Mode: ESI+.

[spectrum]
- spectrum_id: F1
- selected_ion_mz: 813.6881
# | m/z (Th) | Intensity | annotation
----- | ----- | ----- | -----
1 | 184.0732 | 999 | C5H15NO4P+
2 | 810.5884 | 364 | 
3 | 627.5224 | 171 | C36H72N2O4P+
4 | 751.5137 | 130 | 
5 | 750.5167 | 118 | 
6 | 504.3450 | 112 | C26H51NO6P+
7 | 146.9834 | 107 | C4H4O4P+
8 | 605.5430 | 106 | 
9 | 626.5066 | 85 | 
10 | 809.5914 | 69 | 
ID: Ion C47H94N2O6P+, likely [M+H]+ of C47H93N2O6P; structure open. RT = 465 s

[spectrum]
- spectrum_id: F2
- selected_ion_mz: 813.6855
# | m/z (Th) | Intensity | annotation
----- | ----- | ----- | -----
1 | 184.0738 | 999 | C5H15NO4P+
2 | 810.5964 | 195 | 
3 | 146.9806 | 153 | 
4 | 627.5309 | 150 | 
5 | 504.3391 | 123 | 
6 | 626.5267 | 123 | C37H73NO4P+
7 | 86.0961 | 105 | C5H12N+
8 | 751.5286 | 100 | 
9 | 604.5438 | 97 | C35H75NO4P+
10 | 809.5919 | 96 | 
ID: Ion C47H94N2O6P+, likely [M+H]+ of C47H93N2O6P; structure open. Class: Sphingolipids. RT = 473 s

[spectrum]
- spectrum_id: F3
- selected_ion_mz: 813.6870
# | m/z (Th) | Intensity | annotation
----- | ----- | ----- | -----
1 | 184.0741 | 999 | C5H15NO4P+
2 | 751.5170 | 152 | 
3 | 810.5865 | 140 | 
4 | 146.9816 | 120 | 
5 | 504.3393 | 85 | 
6 | 626.5212 | 81 | 
7 | 627.5201 | 80 | C36H72N2O4P+
8 | 185.0782 | 65 | 
9 | 605.5438 | 62 | 
10 | 750.5114 | 57 | 
ID: Ion C47H94N2O6P+, likely [M+H]+ of C47H93N2O6P; structure open. RT = 487 s

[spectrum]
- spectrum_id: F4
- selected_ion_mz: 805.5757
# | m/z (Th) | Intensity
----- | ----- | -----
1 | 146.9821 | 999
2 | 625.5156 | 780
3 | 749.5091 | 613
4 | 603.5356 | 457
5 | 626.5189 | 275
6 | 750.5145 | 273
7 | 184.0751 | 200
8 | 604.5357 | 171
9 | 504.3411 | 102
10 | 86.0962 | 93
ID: No formula scored well. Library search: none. RT = 488 s

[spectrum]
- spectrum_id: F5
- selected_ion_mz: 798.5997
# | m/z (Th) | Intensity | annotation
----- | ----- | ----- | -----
1 | 184.0739 | 999 | C5H15NO4P+
2 | 196.0740 | 436 | C6H15NO4P+
3 | 146.9827 | 283 | 
4 | 786.6058 | 120 | 
5 | 749.5072 | 118 | 
6 | 625.5173 | 96 | C34H74O7P+
7 | 185.0763 | 53 | 
8 | 98.0984 | 46 | 
9 | 197.0750 | 44 | 
10 | 603.5379 | 44 | 
ID: Ion C45H85NO8P+, likely [M+H]+ of C45H84NO8P; structure open. RT = 510 s

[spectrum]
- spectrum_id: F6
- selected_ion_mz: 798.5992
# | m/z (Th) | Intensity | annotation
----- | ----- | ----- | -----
1 | 184.0735 | 999 | C5H15NO4P+
2 | 196.0736 | 455 | C6H15NO4P+
3 | 146.9831 | 128 | 
4 | 749.5236 | 104 | 
5 | 786.5972 | 96 | 
6 | 603.5289 | 82 | 
7 | 625.5149 | 79 | C34H74O7P+
8 | 750.5074 | 79 | 
9 | 197.0764 | 74 | 
10 | 185.0774 | 70 | 
ID: Ion C45H85NO8P+, likely [M+H]+ of C45H84NO8P; structure open. RT = 514 s

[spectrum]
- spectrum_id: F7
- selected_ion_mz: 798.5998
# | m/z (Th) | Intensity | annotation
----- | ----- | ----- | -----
1 | 184.0733 | 999 | C5H15NO4P+
2 | 196.0737 | 548 | C6H15NO4P+
3 | 749.5070 | 137 | 
4 | 625.5143 | 132 | C34H74O7P+
5 | 798.6025 | 88 | precursor
6 | 786.5992 | 75 | 
7 | 626.5067 | 70 | 
8 | 603.5423 | 67 | 
9 | 146.9812 | 64 | 
10 | 467.2557 | 58 | 
ID: Ion C45H85NO8P+, likely [M+H]+ of C45H84NO8P; structure open. RT = 515 s

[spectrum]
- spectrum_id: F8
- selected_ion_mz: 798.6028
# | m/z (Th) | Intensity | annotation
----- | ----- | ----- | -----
1 | 184.0730 | 999 | C5H15NO4P+
2 | 196.0747 | 451 | 
3 | 146.9819 | 125 | 
4 | 625.5200 | 92 | 
5 | 749.5166 | 71 | 
6 | 185.0754 | 66 | 
7 | 98.0966 | 47 | C6H12N+
8 | 786.6008 | 44 | 
9 | 626.5258 | 42 | 
10 | 750.5114 | 42 | 
ID: Ion C45H85NO8P+, likely [M+H]+ of C45H84NO8P; structure open. RT = 527 s

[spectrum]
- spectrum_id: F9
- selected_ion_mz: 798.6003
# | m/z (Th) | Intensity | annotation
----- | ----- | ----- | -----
1 | 184.0736 | 999 | C5H15NO4P+
2 | 196.0740 | 595 | C6H15NO4P+
3 | 146.9815 | 188 | 
4 | 786.5994 | 69 | 
5 | 185.0743 | 69 | 
6 | 603.5411 | 63 | 
7 | 798.5976 | 63 | precursor
8 | 750.5201 | 52 | 
9 | 625.5199 | 47 | 
10 | 577.5197 | 44 | C37H69O4+
ID: Ion C45H85NO8P+, likely [M+H]+ of C45H84NO8P; structure open. RT = 535 s

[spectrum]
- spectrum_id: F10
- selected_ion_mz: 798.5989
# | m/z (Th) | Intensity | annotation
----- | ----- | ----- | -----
1 | 184.0732 | 999 | C5H15NO4P+
2 | 196.0736 | 594 | C6H15NO4P+
3 | 146.9823 | 150 | 
4 | 185.0755 | 69 | 
5 | 625.5176 | 64 | C34H74O7P+
6 | 603.5386 | 59 | 
7 | 750.5037 | 51 | 
8 | 749.5020 | 49 | 
9 | 86.0980 | 44 | 
10 | 504.3367 | 38 | 
ID: Ion C45H85NO8P+, likely [M+H]+ of C45H84NO8P; structure open. RT = 536 s

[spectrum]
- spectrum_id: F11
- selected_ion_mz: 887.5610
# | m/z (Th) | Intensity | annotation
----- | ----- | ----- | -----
1 | 283.0197 | 999 | C6H13NaO9P+
2 | 284.0007 | 292 | 
3 | 603.5353 | 216 | 
4 | 887.5566 | 185 | precursor
5 | 605.5539 | 169 | 
6 | 305.9824 | 115 | 
7 | 265.9861 | 94 | 
8 | 285.0021 | 89 | 
9 | 606.5464 | 86 | 
10 | 281.9883 | 68 | 
ID: Ion C45H85NaO13P+, likely [M+Na]+ of C45H85O13P; structure open. RT = 550 s

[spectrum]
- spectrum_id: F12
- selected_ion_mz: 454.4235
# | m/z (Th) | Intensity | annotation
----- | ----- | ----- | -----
1 | 270.3151 | 999 | C18H40N+
2 | 166.1232 | 722 | C10H16NO+
3 | 184.1334 | 564 | C10H18NO2+
4 | 138.1279 | 514 | C9H16N+
5 | 271.3213 | 344 | 
6 | 436.4135 | 281 | C28H54NO2+ (H2O lost)
7 | 268.3016 | 213 | 
8 | 408.4210 | 173 | C27H54NO+ (CH2O2 lost)
9 | 167.1257 | 112 | 
10 | 409.4263 | 103 | 
ID: Tentatively 10-(octadecylamino)-10-oxodecanoic acid, CCCCCCCCCCCCCCCCCCNC(=O)CCCCCCCCC(=O)O or a related isomer (C28H55NO3, [M+H]+). Class: Fatty Acyls. RT = 552 s.
Structure candidates for C28H55NO3 [M+H]+, most likely first: 10-(octadecylamino)-10-oxodecanoic acid, CCCCCCCCCCCCCCCCCCNC(=O)CCCCCCCCC(=O)O, p=69% | none of these, p=31%

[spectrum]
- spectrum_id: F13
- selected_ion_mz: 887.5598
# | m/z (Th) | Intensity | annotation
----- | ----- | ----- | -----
1 | 283.0194 | 999 | C6H13NaO9P+
2 | 284.0016 | 421 | 
3 | 887.5598 | 268 | precursor
4 | 268.0040 | 197 | 
5 | 603.5370 | 142 | C39H71O4+
6 | 305.9765 | 124 | 
7 | 281.9827 | 102 | 
8 | 883.7681 | 94 | 
9 | 577.5217 | 80 | C37H69O4+
10 | 184.0739 | 77 | 
ID: Tentative composition C45H85NaO13P+. RT = 560 s

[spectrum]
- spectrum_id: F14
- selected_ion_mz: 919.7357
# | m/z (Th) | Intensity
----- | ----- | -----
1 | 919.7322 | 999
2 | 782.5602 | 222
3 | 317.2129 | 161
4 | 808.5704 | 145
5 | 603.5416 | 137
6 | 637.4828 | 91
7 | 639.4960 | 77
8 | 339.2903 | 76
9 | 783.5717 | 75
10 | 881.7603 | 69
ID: Tentative composition C57H100NaO7+. The call may need more than this one scan. RT = 561 s

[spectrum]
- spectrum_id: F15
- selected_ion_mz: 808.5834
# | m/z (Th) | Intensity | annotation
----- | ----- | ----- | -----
1 | 808.5801 | 999 | precursor
2 | 146.9826 | 959 | C2H5NaO4P+
3 | 625.5162 | 727 | 
4 | 749.5063 | 600 | C41H75NaO8P+ (C3H9N lost)
5 | 184.0736 | 333 | 
6 | 626.5155 | 246 | 
7 | 750.5114 | 240 | 
8 | 603.5365 | 234 | C39H71O4+
9 | 604.5391 | 190 | 
10 | 467.2576 | 133 | 
ID: The ion is C44H84NNaO8P+. Class: Glycerophospholipids. RT = 588 s

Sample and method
MS platform: maXis
Preparation in this study: C18 reversed-phase UHPLC, Bruker maXis Impact QTOF, positive polarity LC-MS/MS; SEED and FoodOmics gradients.
Dose: 0.05 mg/mL
Run type: standard
Material: glyphosate
Dataset: glyphosate commercial standard
